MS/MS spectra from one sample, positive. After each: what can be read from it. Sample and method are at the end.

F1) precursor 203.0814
203.0814 33 precursor
186.0739 15
185.0715 100 C11H9N2O+ (H2O lost)
184.0654 13
157.0746 11
156.9767 11
156.0810 5
145.0385 7
142.0668 12
130.0656 18 C9H8N+ (C2H3NO2 lost)
105.0436 10
92.0498 11 C6H6N+ (C5H5NO2 lost)
82.0307 13
77.0371 9
69.0684 12
51.0218 14
Result: Tentatively Vasicinone, O=c1c2ccccc2nc2n1CCC2O (C11H10N2O2, [M+H]+). This scan alone may not settle the call. Retention 1064 s.
Structure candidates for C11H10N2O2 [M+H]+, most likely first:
  Vasicinone, O=c1c2ccccc2nc2n1CCC2O (66%)
  other (34%)

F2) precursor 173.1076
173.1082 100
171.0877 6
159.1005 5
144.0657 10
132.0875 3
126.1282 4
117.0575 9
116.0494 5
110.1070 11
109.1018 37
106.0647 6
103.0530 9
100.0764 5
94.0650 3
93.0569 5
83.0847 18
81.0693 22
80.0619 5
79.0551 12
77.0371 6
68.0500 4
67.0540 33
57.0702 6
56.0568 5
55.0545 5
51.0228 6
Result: Best ion formula, uncertain: C11H13N2+. Retention 1074 s.

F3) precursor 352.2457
210.1098 8 C9H17NNaO3+ (C9H18O lost)
195.1188 7
194.1156 53 C9H17NNaO2+ (C9H18O2 lost)
192.1004 3
165.1125 18 C7H17O4+ (C11H18NNa lost)
150.0889 15 C7H13NNaO+
123.0633 2
122.0586 4 C5H9NNaO+
108.0430 13
95.0349 4
94.0273 16 C3H5NNaO+
81.0178 100 CH5O4+
61.0094 4
Result: Likely formula C18H35NO4 ([M+Na]+, ion C18H35NNaO4+). Retention 1069 s.
Structure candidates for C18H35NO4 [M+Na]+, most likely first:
  CCCCCCCCC1OOC(CCCCCCCC(N)=O)O1 (in silico) (19%)
  other (81%)

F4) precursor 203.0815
203.0830 14 precursor
186.0739 7
185.0719 100 C11H9N2O+ (H2O lost)
163.0746 10 C10H11O2+ (CN2 lost)
158.0641 8
156.0672 6
155.0609 8 C10H7N2+ (CH4O2 lost)
122.1075 8
117.0576 8
104.0517 10
103.0567 8
102.0916 6
102.0393 5
90.0363 8
77.0389 10 C6H5+ phenyl
59.0793 7
Result: [M+H]+ of C11H10N2O2, probably Vasicinone, O=c1c2ccccc2nc2n1CCC2O. Likely class: Diazanaphthalenes. This scan alone may not settle the call. Retention 1063 s.
Structure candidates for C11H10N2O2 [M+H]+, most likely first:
  Vasicinone, O=c1c2ccccc2nc2n1CCC2O (83%)
  other (17%)

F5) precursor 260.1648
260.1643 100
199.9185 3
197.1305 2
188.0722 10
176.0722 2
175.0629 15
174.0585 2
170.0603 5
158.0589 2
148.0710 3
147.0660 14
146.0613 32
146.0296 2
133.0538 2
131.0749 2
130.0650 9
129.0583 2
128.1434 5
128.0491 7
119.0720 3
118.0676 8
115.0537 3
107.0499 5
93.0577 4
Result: Composition C16H22NO2+; not identified further. This scan alone may not settle the call. Retention 1074 s.

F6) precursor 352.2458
235.1597 4
222.1514 3
211.1125 3
210.1102 14 C9H17NNaO3+ (C9H18O lost)
196.1224 3
195.1202 2
194.1150 49 C9H17NNaO2+ (C9H18O2 lost)
192.0983 7
183.1244 3
180.0985 3
165.1131 6 C7H17O4+ (C11H18NNa lost)
164.1050 2
156.9560 4
150.0897 17 C7H13NNaO+
141.1103 4
137.0803 8 C5H13O4+
136.0725 10 C6H11NNaO+
123.0641 6
123.0392 3
122.0602 5 C7H8NO+
113.0797 3
108.0415 12 C4H7NNaO+
101.0413 2
95.0354 4
94.0269 24 C3H5NNaO+
84.0868 2
82.0247 3
81.0177 100 CH5O4+
80.9490 4
77.0441 2
61.0112 10
Result: Likely formula C18H35NO4 ([M+Na]+, ion C18H35NNaO4+). Retention 1066 s.
Structure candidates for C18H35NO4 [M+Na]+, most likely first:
  CCCCCCCCC1OOC(CCCCCCCC(N)=O)O1 (in silico) (19%)
  other (81%)

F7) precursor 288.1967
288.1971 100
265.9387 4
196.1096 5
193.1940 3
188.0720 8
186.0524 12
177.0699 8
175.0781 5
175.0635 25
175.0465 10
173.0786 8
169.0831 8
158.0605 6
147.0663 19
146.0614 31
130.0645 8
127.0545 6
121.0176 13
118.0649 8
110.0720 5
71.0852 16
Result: Composition C18H26NO2+; not identified further. This scan alone may not settle the call. Retention 1073 s.

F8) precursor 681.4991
352.2469 6
350.2301 2
307.2418 3
306.2436 6 C19H32NO2+
238.1039 4
210.1109 15 C9H17NNaO3+
195.1183 9
194.1155 76 C9H17NNaO2+
193.1073 5 C8H17O5+
192.0990 4
166.1174 8
165.1127 100 C7H17O4+
164.1049 10 C8H15NNaO+
150.0898 14 C7H13NNaO+
136.0736 4
122.0574 2
108.0401 2
94.0259 11 C3H5NNaO+
81.0180 44 CH5O4+
Result: Best ion formula, uncertain: C36H70N2NaO8+. Another ion of the same compound would help confirm this. Retention 1070 s.

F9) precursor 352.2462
223.0977 2
211.1122 2
210.1134 6
195.1161 4
194.1149 54 C9H17NNaO2+ (C9H18O2 lost)
192.1006 2
178.1164 4
167.1221 3
166.1184 2
165.1118 19 C7H17O4+ (C11H18NNa lost)
163.0690 2
158.9637 3
156.9561 4
150.0891 20 C7H13NNaO+
145.1200 3
145.1047 2
136.0713 6
135.0809 2
134.9929 3
129.0763 3
117.0724 2
108.0418 8 C4H7NNaO+
99.0631 3
95.0310 4
94.0261 26 C3H5NNaO+
90.9770 5
81.0180 100 CH5O4+
80.9469 8
71.0860 3
61.0087 6
Result: Likely formula C18H35NO4 ([M+Na]+, ion C18H35NNaO4+). Retention 1066 s.
Structure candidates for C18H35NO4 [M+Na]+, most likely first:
  CCCCCCCCC1OOC(CCCCCCCC(N)=O)O1 (in silico) (19%)
  other (81%)

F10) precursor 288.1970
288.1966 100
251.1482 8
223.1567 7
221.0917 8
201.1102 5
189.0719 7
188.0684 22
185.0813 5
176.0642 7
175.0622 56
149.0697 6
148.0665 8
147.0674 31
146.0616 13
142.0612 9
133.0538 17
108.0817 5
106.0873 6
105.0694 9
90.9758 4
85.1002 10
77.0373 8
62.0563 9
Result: Best ion formula, uncertain: C18H26NO2+. This scan alone may not settle the call. Retention 1068 s.

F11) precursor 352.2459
295.2815 3
214.9154 4
211.1112 5
210.1115 14
195.1214 5
194.1158 45 C9H17NNaO2+ (C9H18O2 lost)
192.1000 3
181.0826 4
174.1312 2
166.1187 2
165.1120 26 C7H17O4+ (C11H18NNa lost)
164.1044 4 C8H15NNaO+ (C10H20O3 lost)
156.9538 2
150.0885 14 C7H13NNaO+
145.1048 3
141.0745 3
139.0360 2
136.0743 8 C6H11NNaO+
129.0728 3
122.0571 4
119.0669 2
117.0749 3
115.0565 2
110.0523 2
108.0428 11 C4H7NNaO+
103.0568 3
103.0427 2
99.0638 4
95.0350 3
94.0267 30 C3H5NNaO+
90.9803 4
90.0650 3
81.0180 100 CH5O4+
67.0021 5 H3O4+
61.0102 7
57.0700 3
Result: Likely formula C18H35NO4 ([M+Na]+, ion C18H35NNaO4+). Retention 1065 s.
Structure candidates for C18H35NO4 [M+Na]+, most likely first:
  CCCCCCCCC1OOC(CCCCCCCC(N)=O)O1 (in silico) (19%)
  other (81%)

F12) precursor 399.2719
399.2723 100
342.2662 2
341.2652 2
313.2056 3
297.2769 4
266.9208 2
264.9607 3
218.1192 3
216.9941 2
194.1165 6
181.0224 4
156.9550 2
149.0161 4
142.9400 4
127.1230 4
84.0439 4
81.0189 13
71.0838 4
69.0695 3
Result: Small ions: 127.1230 C7H15N2+, 84.0439 C4H6NO+, 69.0695 C5H9+. Possible markers: 84.0439 (glutamate or glutamine fragment). Retention 1067 s.

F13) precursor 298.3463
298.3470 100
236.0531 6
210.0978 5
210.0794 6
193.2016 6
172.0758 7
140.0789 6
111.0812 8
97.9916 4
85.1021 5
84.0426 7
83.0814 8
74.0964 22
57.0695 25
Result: Composition C20H44N+; not identified further. Retention 1073 s.

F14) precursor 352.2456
210.1111 4
195.1198 2
194.1155 65 C9H17NNaO2+ (C9H18O2 lost)
166.1159 2
165.1123 30 C7H17O4+ (C11H18NNa lost)
151.0917 2
150.0896 10 C7H13NNaO+
136.0746 4
123.0648 4
122.0579 5 C5H9NNaO+
109.0517 2
108.0421 8 C4H7NNaO+
95.0336 5 C2H7O4+
94.0267 20 C3H5NNaO+
90.9757 3
82.0214 4
81.0179 100 CH5O4+
61.0099 3
Result: Likely formula C18H35NO4 ([M+Na]+, ion C18H35NNaO4+). Retention 1069 s.
Structure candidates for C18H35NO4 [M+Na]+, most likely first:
  CCCCCCCCC1OOC(CCCCCCCC(N)=O)O1 (in silico) (19%)
  other (81%)

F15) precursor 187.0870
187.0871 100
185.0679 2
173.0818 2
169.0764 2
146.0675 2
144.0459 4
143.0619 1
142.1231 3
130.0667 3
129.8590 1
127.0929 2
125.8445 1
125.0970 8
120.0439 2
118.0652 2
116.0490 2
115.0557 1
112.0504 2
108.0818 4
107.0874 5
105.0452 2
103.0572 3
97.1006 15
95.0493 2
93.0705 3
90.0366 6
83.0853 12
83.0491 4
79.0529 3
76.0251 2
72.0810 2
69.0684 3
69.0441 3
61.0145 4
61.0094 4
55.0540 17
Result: Best ion formula, uncertain: C11H11N2O+. This scan alone may not settle the call. Retention 1072 s.

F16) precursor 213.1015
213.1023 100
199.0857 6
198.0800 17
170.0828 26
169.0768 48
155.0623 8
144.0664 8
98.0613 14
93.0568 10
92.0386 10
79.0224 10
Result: Composition C13H13N2O+; not identified further. This scan alone may not settle the call. Retention 1064 s.

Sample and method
Organism: Pseudomonas aeruginosa
Mass spectrometer: timsTOF Pro
Sample metadata: medium: LB medium; strain: isolate MHH17546; time: grown to OD600 about 2; extract: methanol; method: reversed-phase C18 LC-MS, ESI positive, timsTOF Pro; material: bacterial cell pellet
Data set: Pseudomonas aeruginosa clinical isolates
